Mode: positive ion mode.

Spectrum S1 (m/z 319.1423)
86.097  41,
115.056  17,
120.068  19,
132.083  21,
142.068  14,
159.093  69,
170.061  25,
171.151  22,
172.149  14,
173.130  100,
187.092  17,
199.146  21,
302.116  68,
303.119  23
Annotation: Losses from the precursor: NH3 to 302.116. Fragments with one fitting formula: 171.151 C9H19N2O+, 132.083 C9H10N+, 115.056 C9H7+, 86.097 C5H12N+. Often a marker: 86.097 (leucine or isoleucine immonium); isomers are possible. Ranked ion formulas (unconfirmed): C15H19N4O4+ (score 0.48, explains 65%). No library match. Elutes at 1.5 min.

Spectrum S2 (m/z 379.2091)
150.087  46,
180.105  12,
198.114  32 "C10H16NO3+",
215.144  14 "C15H19O+",
216.126  33 "C10H18NO4+",
217.156  35 "C10H21N2O3+",
295.164  100,
297.143  12,
325.183  26,
343.158  23,
343.186  55,
344.187  21,
361.201  30 "C16H29N2O7+ (H2O lost)",
379.205  20
Annotation: Best ion formula, uncertain: C16H31N2O8+. This scan alone may not settle the call. Estimated probability 0.77. Elutes at 1.5 min.

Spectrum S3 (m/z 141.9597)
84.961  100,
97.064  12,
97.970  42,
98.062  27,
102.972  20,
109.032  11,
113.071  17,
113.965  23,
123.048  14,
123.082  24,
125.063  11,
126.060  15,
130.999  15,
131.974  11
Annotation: Best ion formula, uncertain: C4NO3S+. Another ion of the same compound would help confirm this. Some main peaks are unassigned, so the spectrum may be mixed. Elutes at 1.5 min.

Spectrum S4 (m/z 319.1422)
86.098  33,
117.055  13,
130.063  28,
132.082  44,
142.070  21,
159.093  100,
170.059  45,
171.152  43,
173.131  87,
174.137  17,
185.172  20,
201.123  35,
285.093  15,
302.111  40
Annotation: Best ion formula, uncertain: C15H19N4O4+. Elutes at 1.5 min.

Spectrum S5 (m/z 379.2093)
150.093  26 "C9H12NO+",
180.102  15,
182.123  14,
198.114  19 "C10H16NO3+",
216.124  44 "C10H18NO4+",
217.151  14,
295.168  100 "C15H23N2O4+ (CH8O4 lost)",
296.169  24,
297.148  14 "C14H21N2O5+ (C2H10O3 lost)",
325.177  22 "C16H25N2O5+ (3 H2O lost)",
343.192  74,
344.188  14,
361.197  43,
379.211  13 "C16H31N2O8+ precursor"
Annotation: Best ion formula, uncertain: C16H31N2O8+. This scan alone may not settle the call. Estimated probability 0.77. Elutes at 1.5 min.

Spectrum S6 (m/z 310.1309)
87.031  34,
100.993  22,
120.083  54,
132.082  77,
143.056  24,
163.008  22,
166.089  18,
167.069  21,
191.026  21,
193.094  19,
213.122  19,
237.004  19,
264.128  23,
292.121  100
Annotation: Best ion formula, uncertain: C15H20NO6+. This scan alone may not settle the call. Elutes at 1.5 min.

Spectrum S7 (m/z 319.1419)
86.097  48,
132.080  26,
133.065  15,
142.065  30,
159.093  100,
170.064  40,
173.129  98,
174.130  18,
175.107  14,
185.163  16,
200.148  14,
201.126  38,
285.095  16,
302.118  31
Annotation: Best ion formula, uncertain: C15H19N4O4+. Elutes at 1.5 min.

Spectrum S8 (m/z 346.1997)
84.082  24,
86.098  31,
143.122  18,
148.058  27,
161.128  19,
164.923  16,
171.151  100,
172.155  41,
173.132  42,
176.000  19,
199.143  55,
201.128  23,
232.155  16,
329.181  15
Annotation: Best ion formula, uncertain: C15H28N3O6+. Elutes at 1.6 min.

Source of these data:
Source: Homo sapiens
Mass spectrometer: maXis
Extract: ethanol extraction
Clinical group: rotavirus vaccine responder
Material: stool
Recent antibiotic use: <1 month
Study: CMI - UVA Fecal Metabolomics 10.11.2018
Tags: CMI, GNPS, Fecal, Metabolomics
Repository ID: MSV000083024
